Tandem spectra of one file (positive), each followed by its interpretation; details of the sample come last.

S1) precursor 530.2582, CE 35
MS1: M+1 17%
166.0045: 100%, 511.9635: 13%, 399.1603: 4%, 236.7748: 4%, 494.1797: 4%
Formula candidates: C30H38FKN3O2+ (score 0.08, explains 55%). Retention time: 1728 s.

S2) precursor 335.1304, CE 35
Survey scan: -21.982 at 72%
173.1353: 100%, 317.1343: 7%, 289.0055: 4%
No confident match or formula. Retention time: 1519 s.

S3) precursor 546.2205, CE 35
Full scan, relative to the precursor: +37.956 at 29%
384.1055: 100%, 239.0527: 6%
Tentative composition C34H32N3O2S+. Confidence 0.62. Retention time: 1892 s.
Peak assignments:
  239.0527 C15H11OS+
  384.1055 C24H18NO2S+ loss of C10H14N2

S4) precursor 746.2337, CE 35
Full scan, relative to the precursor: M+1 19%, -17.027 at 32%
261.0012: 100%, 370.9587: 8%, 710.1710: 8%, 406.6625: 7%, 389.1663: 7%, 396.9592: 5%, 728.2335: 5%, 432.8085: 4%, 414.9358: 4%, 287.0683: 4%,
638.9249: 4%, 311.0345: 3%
No annotation. Retention time: 1882 s.

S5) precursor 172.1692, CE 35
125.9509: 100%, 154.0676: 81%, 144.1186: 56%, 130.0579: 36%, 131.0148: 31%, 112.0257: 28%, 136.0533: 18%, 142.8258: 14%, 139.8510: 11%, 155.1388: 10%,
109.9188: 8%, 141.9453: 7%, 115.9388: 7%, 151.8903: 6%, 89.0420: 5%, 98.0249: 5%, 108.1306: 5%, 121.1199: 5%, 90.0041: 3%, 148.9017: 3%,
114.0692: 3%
Tentative composition C10H22NO+. Some main peaks are unassigned, so the spectrum may be mixed. Retention time: 1574 s.

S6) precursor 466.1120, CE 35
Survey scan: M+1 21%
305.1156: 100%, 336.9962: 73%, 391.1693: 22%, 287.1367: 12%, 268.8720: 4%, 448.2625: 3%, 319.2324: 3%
Formula candidates: C16H24N3O11S+ (score 0.08, explains 64%). Retention time: 1597 s.

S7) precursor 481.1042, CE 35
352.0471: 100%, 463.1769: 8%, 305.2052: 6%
Formula candidates: C19H26KN2O8S+ (score 0.09, explains 73%). The spectrum may be mixed. Retention time: 1538 s.

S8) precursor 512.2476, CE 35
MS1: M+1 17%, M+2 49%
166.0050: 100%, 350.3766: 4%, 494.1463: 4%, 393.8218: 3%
Unknown. Retention time: 1768 s.

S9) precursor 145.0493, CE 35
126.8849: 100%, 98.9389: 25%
Tentative composition C6H9O4+. Some main peaks are unassigned, so the spectrum may be mixed. Retention time: 1451 s.

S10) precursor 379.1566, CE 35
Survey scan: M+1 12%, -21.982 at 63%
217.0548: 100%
Tentative composition C14H28NaO10+. A better scan would help confirm this. Confidence 0.79. Retention time: 1735 s.
Peak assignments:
  217.0548 C5H13O9+ loss of C9H15NaO

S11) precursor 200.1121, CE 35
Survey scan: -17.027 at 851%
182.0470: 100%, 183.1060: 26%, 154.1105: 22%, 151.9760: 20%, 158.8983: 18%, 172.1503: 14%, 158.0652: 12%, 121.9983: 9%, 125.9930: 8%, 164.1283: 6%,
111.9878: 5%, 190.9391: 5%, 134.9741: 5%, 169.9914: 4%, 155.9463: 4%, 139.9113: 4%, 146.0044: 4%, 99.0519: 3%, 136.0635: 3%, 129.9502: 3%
Precursor loses C3H6 to 158.0652. Retention time: 1418 s.

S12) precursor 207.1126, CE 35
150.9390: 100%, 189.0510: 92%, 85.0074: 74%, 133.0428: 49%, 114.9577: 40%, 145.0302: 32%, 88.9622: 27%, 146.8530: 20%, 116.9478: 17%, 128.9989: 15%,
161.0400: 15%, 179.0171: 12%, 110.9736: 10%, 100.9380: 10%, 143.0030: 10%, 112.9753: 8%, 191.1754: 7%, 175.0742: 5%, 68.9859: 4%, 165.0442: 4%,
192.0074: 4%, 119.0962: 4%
Tentative composition C11H15N2O2+. This ion alone may not settle the call. Some main peaks are unassigned, so the spectrum may be mixed. The spectrum may be mixed. Retention time: 1769 s.

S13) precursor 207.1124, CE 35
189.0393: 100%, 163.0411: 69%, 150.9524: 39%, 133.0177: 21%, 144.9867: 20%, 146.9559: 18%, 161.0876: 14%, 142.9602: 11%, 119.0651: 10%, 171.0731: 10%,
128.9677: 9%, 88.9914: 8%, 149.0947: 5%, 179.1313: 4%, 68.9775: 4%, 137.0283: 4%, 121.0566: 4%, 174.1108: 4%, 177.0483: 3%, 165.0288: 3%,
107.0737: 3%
Tentative composition C11H15N2O2+. This ion alone may not settle the call. Some main peaks are unassigned, so the spectrum may be mixed. Retention time: 1803 s.

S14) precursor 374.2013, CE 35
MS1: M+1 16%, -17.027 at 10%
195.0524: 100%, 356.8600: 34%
Tentative composition C14H32NO10+. This ion alone may not settle the call. Confidence 0.78. Retention time: 1729 s.
Peak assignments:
  195.0524 C9H9NO4+•

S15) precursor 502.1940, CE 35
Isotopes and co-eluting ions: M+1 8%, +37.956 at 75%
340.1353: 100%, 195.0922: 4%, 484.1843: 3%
Formula candidates: C29H29FN3O2S+ (score 0.33, explains 100%). Retention time: 1816 s.

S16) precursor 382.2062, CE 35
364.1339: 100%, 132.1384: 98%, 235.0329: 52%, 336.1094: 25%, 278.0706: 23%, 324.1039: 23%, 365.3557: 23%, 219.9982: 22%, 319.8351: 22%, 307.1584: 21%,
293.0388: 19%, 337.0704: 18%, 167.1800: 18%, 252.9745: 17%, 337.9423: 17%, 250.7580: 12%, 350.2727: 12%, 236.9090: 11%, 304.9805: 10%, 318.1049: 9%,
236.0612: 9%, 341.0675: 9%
No confident match or formula. The spectrum may be mixed. Retention time: 1441 s.

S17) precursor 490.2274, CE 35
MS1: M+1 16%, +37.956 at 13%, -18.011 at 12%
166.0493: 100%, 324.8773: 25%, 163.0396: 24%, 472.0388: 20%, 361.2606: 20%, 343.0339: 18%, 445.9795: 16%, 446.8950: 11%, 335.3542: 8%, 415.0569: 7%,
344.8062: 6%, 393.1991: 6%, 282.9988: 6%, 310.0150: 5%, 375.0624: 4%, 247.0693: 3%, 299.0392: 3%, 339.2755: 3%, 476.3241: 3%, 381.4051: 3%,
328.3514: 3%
Formula candidates: C22H36NO11+ (score 0.10, explains 29%). Retention time: 1802 s.

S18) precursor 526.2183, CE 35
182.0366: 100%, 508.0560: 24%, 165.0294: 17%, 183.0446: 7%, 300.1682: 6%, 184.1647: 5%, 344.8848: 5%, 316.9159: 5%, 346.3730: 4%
Formula candidates: C27H32N3O8+ (score 0.13, explains 50%). The spectrum may be mixed. Retention time: 1520 s.

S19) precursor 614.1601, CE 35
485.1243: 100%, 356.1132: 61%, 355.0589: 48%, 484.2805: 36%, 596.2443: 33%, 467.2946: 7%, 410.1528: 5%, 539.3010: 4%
Unassigned. The spectrum may be mixed. Retention time: 1403 s.

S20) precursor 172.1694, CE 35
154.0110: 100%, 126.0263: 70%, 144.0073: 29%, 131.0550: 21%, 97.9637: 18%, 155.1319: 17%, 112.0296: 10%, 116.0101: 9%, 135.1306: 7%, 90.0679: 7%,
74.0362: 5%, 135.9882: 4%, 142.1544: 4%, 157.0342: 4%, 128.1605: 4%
Tentative composition C10H22NO+. Some main peaks are unassigned, so the spectrum may be mixed. Retention time: 1609 s.

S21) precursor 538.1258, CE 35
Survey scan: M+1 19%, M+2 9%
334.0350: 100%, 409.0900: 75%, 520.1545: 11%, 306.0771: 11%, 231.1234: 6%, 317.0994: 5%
Formula candidates: C27H25NO9P+ (score 0.32, explains 89%). Retention time: 1548 s.

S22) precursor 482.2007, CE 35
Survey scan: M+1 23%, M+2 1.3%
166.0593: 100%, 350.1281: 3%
Not annotated. Retention time: 1803 s.

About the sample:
Listed for the study as a whole: Petroselinum crispum, blank sample
Instrument: LTQ-FT (Thermo Fisher Scientific)
Sample: organism: Petroselinum crispum; tissue: shoot; treatment: greenhouse grown
Study: LC-MS analysis of parsley
